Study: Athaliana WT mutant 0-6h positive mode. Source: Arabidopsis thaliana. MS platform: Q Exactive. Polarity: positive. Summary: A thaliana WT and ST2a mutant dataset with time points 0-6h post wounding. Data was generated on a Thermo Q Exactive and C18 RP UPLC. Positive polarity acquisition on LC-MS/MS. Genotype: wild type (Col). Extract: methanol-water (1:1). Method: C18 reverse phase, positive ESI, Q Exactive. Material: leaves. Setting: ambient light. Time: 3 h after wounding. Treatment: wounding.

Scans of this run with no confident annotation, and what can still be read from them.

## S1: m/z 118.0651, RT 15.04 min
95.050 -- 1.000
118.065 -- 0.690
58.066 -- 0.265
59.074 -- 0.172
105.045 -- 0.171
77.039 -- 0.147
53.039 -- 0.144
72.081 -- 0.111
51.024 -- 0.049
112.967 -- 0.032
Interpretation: Best ion formula, uncertain: C8H8N+.

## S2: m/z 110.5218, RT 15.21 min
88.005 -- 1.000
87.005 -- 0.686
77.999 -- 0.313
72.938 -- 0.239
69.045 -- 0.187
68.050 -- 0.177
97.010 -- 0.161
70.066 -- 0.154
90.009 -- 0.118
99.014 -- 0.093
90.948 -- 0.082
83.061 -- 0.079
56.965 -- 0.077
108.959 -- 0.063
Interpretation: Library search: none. No confident formula.

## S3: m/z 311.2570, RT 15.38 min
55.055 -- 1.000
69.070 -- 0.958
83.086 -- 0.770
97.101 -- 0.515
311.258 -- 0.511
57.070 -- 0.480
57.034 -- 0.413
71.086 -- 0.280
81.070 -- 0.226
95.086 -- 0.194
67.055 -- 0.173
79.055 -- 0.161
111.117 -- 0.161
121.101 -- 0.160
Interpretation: Tentatively the lipid MG 16:1 (C19H36O4, [M+H-H2O]+). Estimated probability 0.52.
Annotated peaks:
- 311.258: C19H35O3+ (precursor)
- 121.101: C9H13+ (loss of C10H22O3)
- 111.117: C8H15+
- 97.101: C7H13+
- 95.086: C7H11+
- 83.086: C6H11+
- 81.070: C6H9+
- 79.055: C6H7+
- 71.086: C5H11+
- 69.070: C5H9+
- 67.055: C5H7+
- 57.070: C4H9+
- 57.034: C3H5O+
- 55.055: C4H7+

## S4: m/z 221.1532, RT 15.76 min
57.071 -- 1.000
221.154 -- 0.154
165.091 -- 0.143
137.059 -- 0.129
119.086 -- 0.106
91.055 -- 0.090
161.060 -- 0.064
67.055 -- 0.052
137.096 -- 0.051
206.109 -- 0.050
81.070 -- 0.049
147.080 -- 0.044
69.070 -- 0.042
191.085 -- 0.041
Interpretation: [M+H]+ of C14H20O2, probably 2,6-Di-tert-butyl-1,4-benzoquinone, CC(C)(C)C1=CC(=O)C=C(C(C)(C)C)C1=O. Class: Prenol lipids. Estimated probability 0.76.
Ranked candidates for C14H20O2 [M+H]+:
- 2,6-Di-tert-butyl-1,4-benzoquinone, CC(C)(C)C1=CC(=O)C=C(C(C)(C)C)C1=O: 0.76
- CC(C)(C)C1=CC(=O)C(C(C)(C)C)=CC1=O: 0.08
- other: 0.16
Annotated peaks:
- 221.154: C14H21O2+ (precursor)
- 165.091: C10H13O2+ from *C1=CC(=O)C=C(C(C)(C)C)C1=O
- 147.080: C10H11O+ (loss of C4H10O)
- 137.096: C9H13O+ (loss of C5H8O)
- 137.059: C8H9O2+ (loss of C6H12)
- 119.086: C9H11+ (loss of C5H10O2)
- 91.055: C7H7+ (loss of C7H14O2)
- 81.070: C6H9+ (loss of C8H12O2)
- 69.070: C5H9+ (loss of C9H12O2)
- 67.055: C5H7+ (loss of C9H14O2)
- 57.071: C4H9+ from *C(C)(C)C

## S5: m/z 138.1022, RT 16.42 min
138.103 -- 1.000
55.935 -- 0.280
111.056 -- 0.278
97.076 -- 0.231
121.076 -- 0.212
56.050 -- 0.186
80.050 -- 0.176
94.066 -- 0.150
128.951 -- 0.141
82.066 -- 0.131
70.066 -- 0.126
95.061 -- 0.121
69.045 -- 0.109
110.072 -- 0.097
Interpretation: Composition C7H12N3+; not identified further. Estimated probability 0.99.
Annotated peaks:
- 138.103: C7H12N3+ (precursor)
- 121.076: C7H9N2+ (loss of NH3)
- 110.072: C5H8N3+ (loss of C2H4)
- 97.076: C5H9N2+ (loss of C2H3N)
- 95.061: C5H7N2+ (loss of C2H5N)
- 94.066: C6H8N+ (loss of CH4N2)
- 82.066: C5H8N+ (loss of C2H4N2)
- 80.050: C5H6N+ (loss of C2H6N2)
- 70.066: C4H8N+ (loss of C3H4N2)
- 69.045: C3H5N2+ (loss of C4H7N)
- 56.050: C3H6N+ (loss of C4H6N2)

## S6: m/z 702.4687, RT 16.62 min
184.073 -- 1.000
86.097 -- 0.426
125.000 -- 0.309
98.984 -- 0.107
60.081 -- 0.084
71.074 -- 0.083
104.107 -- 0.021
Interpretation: Best ion formula, uncertain: C37H69NO9P+.
Annotated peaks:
- 184.073: C5H15NO4P+
- 125.000: C2H6O4P+
- 98.984: H4O4P+
- 86.097: C5H12N+
- 60.081: C3H10N+

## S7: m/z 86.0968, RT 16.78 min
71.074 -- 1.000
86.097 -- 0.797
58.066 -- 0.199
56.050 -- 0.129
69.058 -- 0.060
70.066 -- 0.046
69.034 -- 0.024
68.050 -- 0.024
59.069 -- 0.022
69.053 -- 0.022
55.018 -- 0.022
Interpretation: Likely formula C5H11N ([M+H]+, ion C5H12N+). Estimated probability 0.89.
Annotated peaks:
- 86.097: C5H12N+ (precursor)
- 70.066: C4H8N+ (loss of CH4)
- 58.066: C3H8N+ (loss of C2H4)
- 56.050: C3H6N+ (loss of C2H6)

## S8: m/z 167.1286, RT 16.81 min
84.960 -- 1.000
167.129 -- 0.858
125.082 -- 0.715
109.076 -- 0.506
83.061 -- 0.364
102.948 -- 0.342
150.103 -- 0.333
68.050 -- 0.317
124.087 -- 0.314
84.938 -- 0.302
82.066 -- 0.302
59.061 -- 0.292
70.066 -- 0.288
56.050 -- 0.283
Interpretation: Likely formula C8H14N4 ([M+H]+, ion C8H15N4+). Estimated probability 0.73.
Annotated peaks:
- 167.129: C8H15N4+ (precursor)
- 150.103: C8H12N3+ (loss of NH3)
- 125.082: C5H9N4+ (loss of C3H6)
- 124.087: C6H10N3+ (loss of C2H5N)
- 109.076: C6H9N2+ (loss of C2H6N2)
- 83.061: C4H7N2+ (loss of C4H8N2)
- 82.066: C5H8N+ (loss of C3H7N3)
- 70.066: C4H8N+ (loss of C4H7N3)
- 68.050: C4H6N+ (loss of C4H9N3)
- 59.061: C2H7N2+ (loss of C6H8N2)
- 56.050: C3H6N+ (loss of C5H9N3)

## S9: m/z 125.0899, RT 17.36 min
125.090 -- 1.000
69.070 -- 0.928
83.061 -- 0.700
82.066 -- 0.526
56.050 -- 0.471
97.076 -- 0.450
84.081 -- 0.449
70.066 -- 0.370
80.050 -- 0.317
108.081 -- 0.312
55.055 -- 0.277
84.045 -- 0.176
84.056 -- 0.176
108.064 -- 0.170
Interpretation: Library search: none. No confident formula. Mass differences fit NH3 to 108.064.

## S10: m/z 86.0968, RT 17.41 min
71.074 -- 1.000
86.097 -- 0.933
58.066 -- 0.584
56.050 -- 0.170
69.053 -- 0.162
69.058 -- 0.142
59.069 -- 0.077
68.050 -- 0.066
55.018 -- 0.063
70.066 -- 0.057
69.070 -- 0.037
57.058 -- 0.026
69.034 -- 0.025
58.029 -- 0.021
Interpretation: Likely formula C5H11N ([M+H]+, ion C5H12N+). Estimated probability 0.89.
Annotated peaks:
- 86.097: C5H12N+ (precursor)
- 70.066: C4H8N+ (loss of CH4)
- 58.066: C3H8N+ (loss of C2H4)
- 56.050: C3H6N+ (loss of C2H6)

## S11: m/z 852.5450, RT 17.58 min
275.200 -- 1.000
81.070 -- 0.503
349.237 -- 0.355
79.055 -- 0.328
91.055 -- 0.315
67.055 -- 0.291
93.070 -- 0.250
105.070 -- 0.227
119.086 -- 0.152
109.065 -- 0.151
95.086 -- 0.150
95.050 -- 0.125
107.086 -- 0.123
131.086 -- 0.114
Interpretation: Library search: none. No confident formula. Low-mass fragments fit 131.086 C10H11+, 119.086 C9H11+, 109.065 C7H9O+, 107.086 C8H11+, 105.070 C8H9+, 95.086 C7H11+, 95.050 C6H7O+, 93.070 C7H9+, 91.055 C7H7+, 81.070 C6H9+, 79.055 C6H7+, 67.055 C5H7+. Commonly read as 91.055 (benzyl or tropylium), though other structures fit.

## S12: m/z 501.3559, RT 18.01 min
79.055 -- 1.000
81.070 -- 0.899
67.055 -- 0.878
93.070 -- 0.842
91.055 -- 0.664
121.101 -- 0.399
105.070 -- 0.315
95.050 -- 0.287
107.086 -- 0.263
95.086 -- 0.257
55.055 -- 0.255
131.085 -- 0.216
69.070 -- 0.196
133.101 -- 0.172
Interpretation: Best ion formula, uncertain: C31H49O5+. Estimated probability 0.89.
Annotated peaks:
- 133.101: C10H13+
- 131.085: C10H11+
- 121.101: C9H13+
- 107.086: C8H11+
- 105.070: C8H9+
- 95.086: C7H11+
- 95.050: C6H7O+
- 93.070: C7H9+
- 91.055: C7H7+
- 81.070: C6H9+
- 79.055: C6H7+
- 69.070: C5H9+
- 67.055: C5H7+
- 55.055: C4H7+

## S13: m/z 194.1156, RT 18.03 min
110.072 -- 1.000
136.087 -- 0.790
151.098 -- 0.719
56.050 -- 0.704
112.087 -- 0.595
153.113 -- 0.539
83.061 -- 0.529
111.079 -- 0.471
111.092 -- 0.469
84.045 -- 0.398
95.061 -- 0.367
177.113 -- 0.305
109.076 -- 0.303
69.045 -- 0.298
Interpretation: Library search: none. No confident formula. Low-mass fragments fit 153.113 C7H13N4+, 136.087 C7H10N3+, 84.045 C4H6NO+, 56.050 C3H6N+. Commonly read as 84.045 (glutamate or glutamine fragment), though other structures fit.

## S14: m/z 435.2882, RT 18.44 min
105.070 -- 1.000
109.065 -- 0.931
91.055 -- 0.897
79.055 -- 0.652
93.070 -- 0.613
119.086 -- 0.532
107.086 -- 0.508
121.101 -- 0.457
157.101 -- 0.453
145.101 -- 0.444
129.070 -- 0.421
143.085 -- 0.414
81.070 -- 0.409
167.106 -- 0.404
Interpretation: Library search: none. Candidate ion formulas, none certain: C29H39O3+ (91% of fragment height). Under C29H39O3+: main product ions: 167.106 C10H15O2+, 157.101 C12H13+, 145.101 C11H13+, 143.085 C11H11+, 129.070 C10H9+, 121.101 C9H13+, 119.086 C9H11+, 109.065 C7H9O+, 107.086 C8H11+, 105.070 C8H9+, 93.070 C7H9+, 91.055 C7H7+, 81.070 C6H9+, 79.055 C6H7+.

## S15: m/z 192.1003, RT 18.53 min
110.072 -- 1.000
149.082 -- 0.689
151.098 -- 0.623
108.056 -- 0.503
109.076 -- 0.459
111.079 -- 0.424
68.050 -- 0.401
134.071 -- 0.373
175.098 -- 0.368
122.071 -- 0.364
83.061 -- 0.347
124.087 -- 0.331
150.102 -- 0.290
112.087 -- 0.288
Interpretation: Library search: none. No confident formula. Low-mass fragments fit 150.102 C8H12N3+, 134.071 C7H8N3+, 124.087 C6H10N3+, 122.071 C6H8N3+, 112.087 C5H10N3+, 83.061 C4H7N2+, 68.050 C4H6N+.

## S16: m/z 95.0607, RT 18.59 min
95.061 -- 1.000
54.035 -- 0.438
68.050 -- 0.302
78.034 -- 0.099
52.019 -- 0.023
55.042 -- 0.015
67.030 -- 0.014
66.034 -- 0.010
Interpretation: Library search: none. No confident formula. Mass differences fit NH3 to 78.034, HCN to 68.050. Low-mass fragments fit 78.034 C5H4N+, 68.050 C4H6N+, 54.035 C3H4N+, 52.019 C3H2N+.

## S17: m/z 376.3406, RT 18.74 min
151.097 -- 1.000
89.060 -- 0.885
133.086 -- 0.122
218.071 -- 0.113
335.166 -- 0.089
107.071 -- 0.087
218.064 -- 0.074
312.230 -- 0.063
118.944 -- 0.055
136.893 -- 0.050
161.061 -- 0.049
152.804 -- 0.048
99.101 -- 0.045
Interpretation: Best ion formula, uncertain: C21H46NO4+. This ion alone may not settle the call. Estimated probability 0.90.
Annotated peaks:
- 151.097: C6H15O4+
- 107.071: C4H11O3+

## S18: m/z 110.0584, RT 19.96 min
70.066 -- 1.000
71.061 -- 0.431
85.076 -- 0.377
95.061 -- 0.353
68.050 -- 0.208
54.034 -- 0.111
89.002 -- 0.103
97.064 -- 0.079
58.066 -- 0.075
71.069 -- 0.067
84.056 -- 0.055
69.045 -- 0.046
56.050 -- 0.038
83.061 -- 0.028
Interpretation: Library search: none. No confident formula. Low-mass fragments fit 70.066 C4H8N+, 68.050 C4H6N+, 58.066 C3H8N+, 54.034 C3H4N+. Commonly read as 70.066 (proline immonium), though other structures fit.

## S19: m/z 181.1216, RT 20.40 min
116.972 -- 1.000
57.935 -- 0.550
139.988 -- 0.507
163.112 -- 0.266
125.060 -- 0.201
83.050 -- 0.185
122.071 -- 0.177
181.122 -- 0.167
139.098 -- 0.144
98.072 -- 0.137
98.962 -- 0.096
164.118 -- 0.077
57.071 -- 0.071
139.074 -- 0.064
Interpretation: Best ion formula, uncertain: C11H17O2+. Some main peaks are unassigned, so the spectrum may be mixed.

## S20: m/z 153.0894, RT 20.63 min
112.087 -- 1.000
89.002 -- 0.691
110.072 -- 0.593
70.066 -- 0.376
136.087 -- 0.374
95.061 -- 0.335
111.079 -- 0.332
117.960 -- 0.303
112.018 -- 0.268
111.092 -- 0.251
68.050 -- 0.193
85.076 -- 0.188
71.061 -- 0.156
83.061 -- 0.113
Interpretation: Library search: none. No confident formula. Mass differences fit C2H2O to 111.079. Low-mass fragments fit 136.087 C7H10N3+, 112.087 C5H10N3+, 111.092 C6H11N2+, 110.072 C5H8N3+, 95.061 C5H7N2+, 85.076 C4H9N2+, 83.061 C4H7N2+. Commonly read as 110.072 (histidine immonium), though other structures fit.

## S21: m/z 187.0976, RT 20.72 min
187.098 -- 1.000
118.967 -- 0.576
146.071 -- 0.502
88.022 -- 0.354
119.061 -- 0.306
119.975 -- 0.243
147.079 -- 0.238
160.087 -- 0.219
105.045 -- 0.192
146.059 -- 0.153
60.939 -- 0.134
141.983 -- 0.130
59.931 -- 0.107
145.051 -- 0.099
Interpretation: Composition C10H11N4+; not identified further. Estimated probability 0.93.
Annotated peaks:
- 187.098: C10H11N4+ (precursor)
- 160.087: C9H10N3+ (loss of HCN)
- 147.079: C8H9N3+•
- 146.071: C8H8N3+ (loss of C2H3N)
- 146.059: C7H6N4+•
- 145.051: C7H5N4+ (loss of C3H6)
- 119.061: C7H7N2+ (loss of C3H4N2)
- 105.045: C6H5N2+ (loss of C4H6N2)

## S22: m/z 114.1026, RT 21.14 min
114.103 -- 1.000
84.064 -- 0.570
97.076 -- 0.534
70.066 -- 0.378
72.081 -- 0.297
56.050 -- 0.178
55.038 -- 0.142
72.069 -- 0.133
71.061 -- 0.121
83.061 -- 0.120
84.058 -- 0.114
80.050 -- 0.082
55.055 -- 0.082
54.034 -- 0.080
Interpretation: Composition C5H12N3+; not identified further. Estimated probability 0.99.
Annotated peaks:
- 114.103: C5H12N3+ (precursor)
- 97.076: C5H9N2+ (loss of NH3)
- 83.061: C4H7N2+ (loss of CH5N)
- 72.081: C4H10N+ (loss of CH2N2)
- 71.061: C3H7N2+ (loss of C2H5N)
- 70.066: C4H8N+ (loss of CH4N2)
- 56.050: C3H6N+ (loss of C2H6N2)
- 55.055: C4H7+ (loss of CH5N3)
- 54.034: C3H4N+ (loss of C2H8N2)

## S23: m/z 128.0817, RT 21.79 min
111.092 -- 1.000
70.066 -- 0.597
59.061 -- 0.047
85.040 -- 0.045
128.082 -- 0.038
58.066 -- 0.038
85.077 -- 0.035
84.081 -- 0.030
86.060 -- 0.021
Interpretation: Best ion formula, uncertain: C5H10N3O+. Some main peaks are unassigned, so the spectrum may be mixed.

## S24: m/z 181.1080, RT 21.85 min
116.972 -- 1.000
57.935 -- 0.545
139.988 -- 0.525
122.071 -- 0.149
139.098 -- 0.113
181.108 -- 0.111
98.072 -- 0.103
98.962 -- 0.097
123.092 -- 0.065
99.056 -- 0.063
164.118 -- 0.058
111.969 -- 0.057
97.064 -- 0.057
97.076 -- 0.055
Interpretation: Best ion formula, uncertain: C8H13N4O+. This ion alone may not settle the call. Some main peaks are unassigned, so the spectrum may be mixed.

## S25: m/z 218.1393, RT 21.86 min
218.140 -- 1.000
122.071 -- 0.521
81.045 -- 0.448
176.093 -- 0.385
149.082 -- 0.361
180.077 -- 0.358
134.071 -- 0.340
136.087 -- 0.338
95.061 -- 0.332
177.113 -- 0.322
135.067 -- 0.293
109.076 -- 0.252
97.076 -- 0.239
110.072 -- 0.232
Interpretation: Best ion formula, uncertain: C11H16N5+. This scan alone may not settle the call. Estimated probability 0.88.
Annotated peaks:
- 218.140: C11H16N5+ (precursor)
- 176.093: C8H10N5+ (loss of C3H6)
- 149.082: C7H9N4+ (loss of C4H7N)
- 136.087: C7H10N3+ (loss of C4H6N2)
- 135.067: C6H7N4+ (loss of C5H9N)
- 134.071: C7H8N3+ (loss of C4H8N2)
- 122.071: C6H8N3+ (loss of C5H8N2)
- 110.072: C5H8N3+ (loss of C6H8N2)
- 109.076: C6H9N2+ (loss of C5H7N3)
- 97.076: C5H9N2+ (loss of C6H7N3)
- 95.061: C5H7N2+ (loss of C6H9N3)
- 81.045: C4H5N2+ (loss of C7H11N3)

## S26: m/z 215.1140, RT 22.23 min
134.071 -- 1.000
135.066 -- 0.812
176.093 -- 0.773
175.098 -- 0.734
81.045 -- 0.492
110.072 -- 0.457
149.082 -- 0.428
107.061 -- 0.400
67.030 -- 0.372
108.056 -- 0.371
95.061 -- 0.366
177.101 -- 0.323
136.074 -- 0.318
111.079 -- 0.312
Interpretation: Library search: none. No confident formula. Low-mass fragments fit 110.072 C5H8N3+, 108.056 C5H6N3+, 107.061 C6H7N2+, 95.061 C5H7N2+, 81.045 C4H5N2+, 67.030 C3H3N2+. Commonly read as 110.072 (histidine immonium), though other structures fit.

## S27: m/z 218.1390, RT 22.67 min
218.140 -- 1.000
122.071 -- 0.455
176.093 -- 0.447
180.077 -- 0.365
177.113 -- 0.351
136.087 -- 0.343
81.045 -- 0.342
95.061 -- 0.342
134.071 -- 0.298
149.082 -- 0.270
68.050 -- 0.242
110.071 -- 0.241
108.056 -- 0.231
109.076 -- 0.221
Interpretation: Best ion formula, uncertain: C11H16N5+. This ion alone may not settle the call. Estimated probability 0.87.
Annotated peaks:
- 218.140: C11H16N5+ (precursor)
- 176.093: C8H10N5+ (loss of C3H6)
- 149.082: C7H9N4+ (loss of C4H7N)
- 136.087: C7H10N3+ (loss of C4H6N2)
- 134.071: C7H8N3+ (loss of C4H8N2)
- 122.071: C6H8N3+ (loss of C5H8N2)
- 110.071: C5H8N3+ (loss of C6H8N2)
- 109.076: C6H9N2+ (loss of C5H7N3)
- 108.056: C5H6N3+ (loss of C6H10N2)
- 95.061: C5H7N2+ (loss of C6H9N3)
- 81.045: C4H5N2+ (loss of C7H11N3)
- 68.050: C4H6N+ (loss of C7H10N4)

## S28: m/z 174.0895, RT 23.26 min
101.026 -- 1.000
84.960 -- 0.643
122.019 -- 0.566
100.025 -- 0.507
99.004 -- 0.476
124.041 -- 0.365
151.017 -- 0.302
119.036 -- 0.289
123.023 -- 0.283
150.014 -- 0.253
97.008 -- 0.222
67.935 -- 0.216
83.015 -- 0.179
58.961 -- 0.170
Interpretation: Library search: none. No confident formula. Low-mass fragments fit 119.036 C5H3N4+.

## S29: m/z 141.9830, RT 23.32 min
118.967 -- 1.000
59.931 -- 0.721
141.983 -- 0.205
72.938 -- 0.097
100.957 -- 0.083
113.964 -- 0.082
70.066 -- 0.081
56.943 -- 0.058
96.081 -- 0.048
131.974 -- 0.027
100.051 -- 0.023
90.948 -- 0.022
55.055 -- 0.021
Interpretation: Reads as inorganic or metal-containing ion. This scan alone may not settle the call. Estimated probability 0.78.
